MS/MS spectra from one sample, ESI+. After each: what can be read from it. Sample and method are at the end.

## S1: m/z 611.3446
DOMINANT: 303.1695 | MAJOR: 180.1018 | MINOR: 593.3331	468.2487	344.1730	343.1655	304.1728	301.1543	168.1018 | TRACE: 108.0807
Likely formula C33H46N4O7 ([M+H]+, ion C33H47N4O7+). Likely class: Tetrapyrroles and derivatives. Estimated probability 0.86. Elutes at 3.4 min.
Annotated peaks: 108.0807 = C7H10N+; 168.1018 = C9H14NO2+; 180.1018 = C10H14NO2+; 301.1543 = C17H21N2O3+; 303.1695 = C17H23N2O3+; 343.1655 = C19H23N2O4+; 344.1730 = C19H24N2O4+•; 468.2487 = C26H34N3O5+; 593.3331 = C33H45N4O6+ loss of H2O

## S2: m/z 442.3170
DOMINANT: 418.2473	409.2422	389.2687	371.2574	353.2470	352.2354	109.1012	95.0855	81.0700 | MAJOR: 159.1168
Best ion formula, uncertain: C24H44NO6+. Estimated probability 0.79. Elutes at 3.4 min.
Annotated peaks: 81.0700 = C6H9+; 95.0855 = C7H11+; 109.1012 = C8H13+; 159.1168 = C12H15+; 353.2470 = C24H33O2+ loss of H11NO4; 371.2574 = C24H35O3+ loss of H9NO3; 389.2687 = C24H37O4+ loss of 2 H2O + NH3

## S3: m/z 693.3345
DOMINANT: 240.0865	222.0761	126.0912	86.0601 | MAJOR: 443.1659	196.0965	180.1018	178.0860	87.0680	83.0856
Small ions: 86.0601 C4H8NO+, 83.0856 C6H11+. Elutes at 3.4 min.

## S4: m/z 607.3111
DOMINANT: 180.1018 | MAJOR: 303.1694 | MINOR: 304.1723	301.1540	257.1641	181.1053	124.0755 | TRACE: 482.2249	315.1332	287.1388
Likely formula C33H42N4O7 ([M+H]+, ion C33H43N4O7+). Likely class: Tetrapyrroles and derivatives. Estimated probability 0.89. Elutes at 3.5 min.
Annotated peaks: 124.0755 = C7H10NO+; 180.1018 = C10H14NO2+; 257.1641 = C16H21N2O+; 301.1540 = C17H21N2O3+; 303.1694 = C17H23N2O3+

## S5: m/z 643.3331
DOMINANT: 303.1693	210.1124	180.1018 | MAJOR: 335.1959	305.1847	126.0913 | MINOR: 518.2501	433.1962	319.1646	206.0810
Likely formula C33H46N4O9 ([M+H]+, ion C33H47N4O9+). A better scan would help confirm this. Estimated probability 0.74. Elutes at 3.5 min.
Annotated peaks: 126.0913 = C7H12NO+; 180.1018 = C10H14NO2+; 206.0810 = C11H12NO3+; 210.1124 = C11H16NO3+; 303.1693 = C17H23N2O3+; 305.1847 = C17H25N2O3+; 319.1646 = C17H23N2O4+; 335.1959 = C18H27N2O4+; 433.1962 = C22H29N2O7+

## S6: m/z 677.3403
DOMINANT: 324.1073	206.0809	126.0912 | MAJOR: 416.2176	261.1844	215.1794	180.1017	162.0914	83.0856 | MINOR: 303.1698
Tentative formulas, best first: C33H49N4O11+ (100% of fragment height). Small ions: 83.0856 C6H11+. Elutes at 3.5 min.

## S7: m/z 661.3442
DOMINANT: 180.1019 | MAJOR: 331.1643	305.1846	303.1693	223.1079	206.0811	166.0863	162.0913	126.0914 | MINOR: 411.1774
Best ion formula, uncertain: C33H49N4O10+. A better scan would help confirm this. Estimated probability 0.68. Elutes at 3.5 min.
Annotated peaks: 126.0914 = C7H12NO+; 162.0913 = C10H12NO+; 166.0863 = C9H12NO2+; 180.1019 = C10H14NO2+; 206.0811 = C11H12NO3+; 223.1079 = C11H15N2O3+; 303.1693 = C17H23N2O3+; 305.1846 = C17H25N2O3+; 331.1643 = C18H23N2O4+

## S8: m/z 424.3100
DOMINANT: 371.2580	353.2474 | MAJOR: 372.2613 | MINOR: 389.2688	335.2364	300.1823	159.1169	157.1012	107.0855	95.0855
Small ions: 159.1169 C12H15+, 157.1012 C12H13+, 107.0855 C8H11+, 95.0855 C7H11+. Elutes at 3.6 min.

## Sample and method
Organism or sample type: Rattus norvegicus
Instrument: Q Exactive
Preparation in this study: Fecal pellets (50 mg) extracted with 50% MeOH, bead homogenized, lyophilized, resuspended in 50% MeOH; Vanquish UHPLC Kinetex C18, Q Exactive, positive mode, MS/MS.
Material: feces
Dataset: ONR RatStudy
